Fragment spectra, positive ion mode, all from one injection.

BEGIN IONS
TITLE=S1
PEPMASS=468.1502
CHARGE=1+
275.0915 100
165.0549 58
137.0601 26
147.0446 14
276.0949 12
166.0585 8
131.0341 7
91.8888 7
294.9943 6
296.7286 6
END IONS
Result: Fragments with one fitting formula: 137.0601 C8H9O2+, 131.0341 C5H7O4+. Formula: undetermined. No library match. Observed at 197 s.

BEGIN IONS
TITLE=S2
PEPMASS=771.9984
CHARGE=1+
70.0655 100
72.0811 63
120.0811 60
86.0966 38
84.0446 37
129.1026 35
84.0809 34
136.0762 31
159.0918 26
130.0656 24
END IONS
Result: Fragments with one fitting formula: 159.0918 C10H11N2+, 136.0762 C8H10NO+, 130.0656 C9H8N+, 129.1026 C6H13N2O+, 120.0811 C8H10N+, 86.0966 C5H12N+, 84.0809 C5H10N+, 84.0446 C4H6NO+, 72.0811 C4H10N+, 70.0655 C4H8N+. Formula: undetermined. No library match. Observed at 224 s.

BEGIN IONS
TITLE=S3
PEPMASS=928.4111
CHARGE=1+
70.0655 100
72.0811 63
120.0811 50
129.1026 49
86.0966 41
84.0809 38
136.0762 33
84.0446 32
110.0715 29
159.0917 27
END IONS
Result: Fragments with one fitting formula: 159.0917 C10H11N2+, 136.0762 C8H10NO+, 129.1026 C6H13N2O+, 120.0811 C8H10N+, 110.0715 C5H8N3+, 86.0966 C5H12N+, 84.0809 C5H10N+, 84.0446 C4H6NO+, 72.0811 C4H10N+, 70.0655 C4H8N+. Formula: undetermined. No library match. Observed at 225 s.

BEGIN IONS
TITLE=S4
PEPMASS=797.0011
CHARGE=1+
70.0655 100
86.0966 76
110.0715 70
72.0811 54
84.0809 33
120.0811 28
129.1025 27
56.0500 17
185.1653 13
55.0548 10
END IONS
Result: Fragments with one fitting formula: 129.1025 C6H13N2O+, 120.0811 C8H10N+, 110.0715 C5H8N3+, 86.0966 C5H12N+, 84.0809 C5H10N+, 72.0811 C4H10N+, 70.0655 C4H8N+, 56.0500 C3H6N+, 55.0548 C4H7+. Formula: undetermined. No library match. Observed at 232 s.

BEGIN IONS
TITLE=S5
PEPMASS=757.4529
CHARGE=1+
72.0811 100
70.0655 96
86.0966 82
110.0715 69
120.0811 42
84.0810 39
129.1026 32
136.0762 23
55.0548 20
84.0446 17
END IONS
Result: Fragments with one fitting formula: 136.0762 C8H10NO+, 129.1026 C6H13N2O+, 120.0811 C8H10N+, 110.0715 C5H8N3+, 86.0966 C5H12N+, 84.0810 C5H10N+, 84.0446 C4H6NO+, 72.0811 C4H10N+, 70.0655 C4H8N+, 55.0548 C4H7+. Formula: undetermined. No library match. Observed at 232 s.

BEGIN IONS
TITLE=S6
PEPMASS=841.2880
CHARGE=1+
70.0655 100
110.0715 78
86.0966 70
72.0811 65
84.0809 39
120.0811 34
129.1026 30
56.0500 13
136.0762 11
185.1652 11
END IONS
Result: Fragments with one fitting formula: 136.0762 C8H10NO+, 129.1026 C6H13N2O+, 120.0811 C8H10N+, 110.0715 C5H8N3+, 86.0966 C5H12N+, 84.0809 C5H10N+, 72.0811 C4H10N+, 70.0655 C4H8N+, 56.0500 C3H6N+. Formula: undetermined. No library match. Observed at 232 s.

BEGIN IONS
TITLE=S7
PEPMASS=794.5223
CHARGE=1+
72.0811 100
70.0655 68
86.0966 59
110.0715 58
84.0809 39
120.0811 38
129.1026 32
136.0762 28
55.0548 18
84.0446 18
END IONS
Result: Fragments with one fitting formula: 136.0762 C8H10NO+, 129.1026 C6H13N2O+, 120.0811 C8H10N+, 110.0715 C5H8N3+, 86.0966 C5H12N+, 84.0809 C5H10N+, 84.0446 C4H6NO+, 72.0811 C4H10N+, 70.0655 C4H8N+, 55.0548 C4H7+. Formula: undetermined. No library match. Observed at 233 s.

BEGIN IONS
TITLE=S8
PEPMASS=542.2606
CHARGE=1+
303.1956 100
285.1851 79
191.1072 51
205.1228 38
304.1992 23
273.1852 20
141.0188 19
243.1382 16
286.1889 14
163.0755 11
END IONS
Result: Ion formula probably C26H40NO11+. Another ion of the same compound would help confirm this. (p = 0.65). Observed at 240 s.
Peak assignments: 141.0188 C6H5O4+ | 163.0755 C10H11O2+ | 191.1072 C12H15O2+ | 205.1228 C13H17O2+ | 243.1382 C16H19O2+ | 273.1852 C18H25O2+ | 285.1851 C19H25O2+ | 303.1956 C19H27O3+

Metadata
Organism or sample type: Homo sapiens
Instrument: Q Exactive
Study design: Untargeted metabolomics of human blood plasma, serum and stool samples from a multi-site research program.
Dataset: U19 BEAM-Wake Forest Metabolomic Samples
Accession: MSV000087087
